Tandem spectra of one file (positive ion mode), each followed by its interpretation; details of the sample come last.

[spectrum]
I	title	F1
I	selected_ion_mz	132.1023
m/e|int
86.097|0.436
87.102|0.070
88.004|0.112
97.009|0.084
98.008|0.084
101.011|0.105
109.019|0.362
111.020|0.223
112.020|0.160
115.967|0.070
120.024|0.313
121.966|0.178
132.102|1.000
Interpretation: [M+H]+ of C6H13NO2; a weak lead is Leucine, CC(C)CC(N)C(=O)O or something close to it. Some main peaks are unassigned, so the spectrum may be mixed. RT = 12.5 min

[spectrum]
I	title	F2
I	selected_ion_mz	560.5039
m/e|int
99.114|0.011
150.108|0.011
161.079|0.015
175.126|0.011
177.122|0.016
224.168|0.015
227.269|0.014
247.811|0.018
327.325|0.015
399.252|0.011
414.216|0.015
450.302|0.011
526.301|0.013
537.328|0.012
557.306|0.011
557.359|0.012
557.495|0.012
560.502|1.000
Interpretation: Composition C36H66NO3+; not identified further. This scan alone may not settle the call. RT = 12.7 min

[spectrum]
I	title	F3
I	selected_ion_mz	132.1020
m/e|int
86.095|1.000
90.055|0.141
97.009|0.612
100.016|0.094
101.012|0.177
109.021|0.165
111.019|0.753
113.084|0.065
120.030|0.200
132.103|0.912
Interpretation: Likely formula C6H13NO2 ([M+H]+, ion C6H14NO2+). RT = 12.0 min

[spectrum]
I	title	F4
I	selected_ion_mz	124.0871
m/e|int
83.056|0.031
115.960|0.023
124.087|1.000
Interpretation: Best ion formula, uncertain: C6H10N3+. This scan alone may not settle the call. RT = 12.5 min

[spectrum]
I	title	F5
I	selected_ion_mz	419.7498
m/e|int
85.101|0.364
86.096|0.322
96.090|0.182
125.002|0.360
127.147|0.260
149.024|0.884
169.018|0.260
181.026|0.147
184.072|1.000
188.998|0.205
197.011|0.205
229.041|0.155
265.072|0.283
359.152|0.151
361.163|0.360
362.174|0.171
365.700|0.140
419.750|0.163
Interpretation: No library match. No formula scored well. Fragments with one fitting formula: 127.147 C9H19+, 86.096 C5H12N+, 85.101 C6H13+. RT = 12.2 min

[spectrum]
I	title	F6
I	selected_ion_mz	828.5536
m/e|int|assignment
125.001|0.043|
146.983|0.025|
184.074|1.000|
185.076|0.028|
645.487|0.037|
769.484|0.045|C43H71NaO8P+
828.557|0.100|C46H80NNaO8P+ (precursor)
Interpretation: Best ion formula, uncertain: C46H80NNaO8P+. Class: Glycerophospholipids. Estimated probability 0.89. RT = 12.2 min

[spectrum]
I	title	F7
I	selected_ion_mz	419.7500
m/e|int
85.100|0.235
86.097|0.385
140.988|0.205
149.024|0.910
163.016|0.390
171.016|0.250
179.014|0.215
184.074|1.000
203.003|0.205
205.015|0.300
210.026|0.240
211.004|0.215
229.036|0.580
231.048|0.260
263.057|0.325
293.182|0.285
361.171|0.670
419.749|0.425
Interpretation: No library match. No formula scored well. Fragments with one fitting formula: 86.097 C5H12N+, 85.100 C6H13+. RT = 12.3 min

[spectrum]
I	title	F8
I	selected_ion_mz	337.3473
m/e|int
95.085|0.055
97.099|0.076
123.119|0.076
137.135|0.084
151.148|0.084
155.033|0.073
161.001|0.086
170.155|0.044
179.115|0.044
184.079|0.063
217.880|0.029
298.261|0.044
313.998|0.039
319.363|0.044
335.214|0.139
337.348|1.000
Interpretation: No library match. No formula scored well. Fragments with one fitting formula: 151.148 C11H19+. RT = 12.2 min

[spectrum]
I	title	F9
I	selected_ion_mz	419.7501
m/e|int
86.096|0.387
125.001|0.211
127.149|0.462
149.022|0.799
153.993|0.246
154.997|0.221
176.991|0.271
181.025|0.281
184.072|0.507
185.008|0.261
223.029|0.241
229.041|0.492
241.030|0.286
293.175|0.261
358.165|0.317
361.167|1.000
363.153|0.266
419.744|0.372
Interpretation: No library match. No formula scored well. Fragments with one fitting formula: 127.149 C9H19+, 86.096 C5H12N+. RT = 12.3 min

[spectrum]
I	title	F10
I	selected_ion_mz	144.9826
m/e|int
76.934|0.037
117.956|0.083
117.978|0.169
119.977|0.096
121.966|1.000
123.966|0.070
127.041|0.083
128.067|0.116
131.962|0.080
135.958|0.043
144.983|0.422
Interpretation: Reads as inorganic or metal-containing ion. Estimated probability 0.80. RT = 12.7 min

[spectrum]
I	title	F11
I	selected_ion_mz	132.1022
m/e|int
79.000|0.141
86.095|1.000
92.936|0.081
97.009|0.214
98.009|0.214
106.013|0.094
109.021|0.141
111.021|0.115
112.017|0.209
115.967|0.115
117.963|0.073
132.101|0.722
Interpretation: Likely formula C6H13NO2 ([M+H]+, ion C6H14NO2+). RT = 12.0 min

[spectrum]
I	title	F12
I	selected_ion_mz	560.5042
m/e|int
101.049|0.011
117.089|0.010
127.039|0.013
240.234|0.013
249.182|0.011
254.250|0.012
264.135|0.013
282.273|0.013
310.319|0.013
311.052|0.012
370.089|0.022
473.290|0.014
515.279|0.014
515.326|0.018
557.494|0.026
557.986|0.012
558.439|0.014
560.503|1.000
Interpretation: Best ion formula, uncertain: C36H66NO3+. This scan alone may not settle the call. RT = 12.7 min

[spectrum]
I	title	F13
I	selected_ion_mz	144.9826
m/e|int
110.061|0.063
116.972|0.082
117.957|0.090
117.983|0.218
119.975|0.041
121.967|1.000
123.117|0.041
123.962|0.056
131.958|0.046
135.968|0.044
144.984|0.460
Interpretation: Reads as inorganic or metal-containing ion. Estimated probability 0.80. RT = 12.6 min

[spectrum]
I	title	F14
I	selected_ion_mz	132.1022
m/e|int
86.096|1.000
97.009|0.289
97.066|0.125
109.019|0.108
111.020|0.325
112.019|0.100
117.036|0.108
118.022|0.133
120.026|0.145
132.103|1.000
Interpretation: Composition C6H14NO2+; not identified further. This scan alone may not settle the call. RT = 12.7 min

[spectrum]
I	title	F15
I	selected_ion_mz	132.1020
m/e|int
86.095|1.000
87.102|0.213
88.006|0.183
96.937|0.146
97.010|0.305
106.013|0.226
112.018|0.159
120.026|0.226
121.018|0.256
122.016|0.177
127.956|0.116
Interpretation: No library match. No formula scored well. Neutral losses: CH2O2 to 86.095. Fragments with one fitting formula: 86.095 C5H12N+. RT = 12.0 min

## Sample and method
Organism: Mus musculus
Acquired on: Bruker impact HD (Q-TOF)
Preparation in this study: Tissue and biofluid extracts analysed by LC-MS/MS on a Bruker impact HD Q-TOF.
Material: fetal liver
Treatment: saline (vehicle control)
Time: embryonic day 17.5
Title: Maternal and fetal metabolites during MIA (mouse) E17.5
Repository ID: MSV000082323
